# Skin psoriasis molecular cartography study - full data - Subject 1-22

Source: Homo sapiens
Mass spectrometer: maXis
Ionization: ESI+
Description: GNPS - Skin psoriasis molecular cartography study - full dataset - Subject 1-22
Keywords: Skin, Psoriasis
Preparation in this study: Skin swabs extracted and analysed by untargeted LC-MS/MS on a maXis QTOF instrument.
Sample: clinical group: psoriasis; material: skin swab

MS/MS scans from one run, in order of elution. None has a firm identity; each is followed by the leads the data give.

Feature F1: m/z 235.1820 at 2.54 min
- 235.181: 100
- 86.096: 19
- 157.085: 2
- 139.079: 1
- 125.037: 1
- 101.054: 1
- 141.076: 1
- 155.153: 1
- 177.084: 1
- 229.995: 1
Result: C14H23N2O+; most likely C14H22N2O as [M+H]+. No structure assigned. A better scan would help confirm this. (p = 0.90)

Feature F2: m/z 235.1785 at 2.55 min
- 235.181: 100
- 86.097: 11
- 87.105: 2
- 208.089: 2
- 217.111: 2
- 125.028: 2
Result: C14H23N2O+; most likely C14H22N2O as [M+H]+. No structure assigned. A better scan would help confirm this. (p = 0.77)

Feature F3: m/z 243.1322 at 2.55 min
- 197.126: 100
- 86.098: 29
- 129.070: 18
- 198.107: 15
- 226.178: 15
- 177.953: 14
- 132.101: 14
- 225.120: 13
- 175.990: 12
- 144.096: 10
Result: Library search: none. No confident formula. Precursor loses CH2O2 to 197.126. By mass alone: 86.098 C5H12N+. Possible markers: 86.098 (leucine or isoleucine immonium).
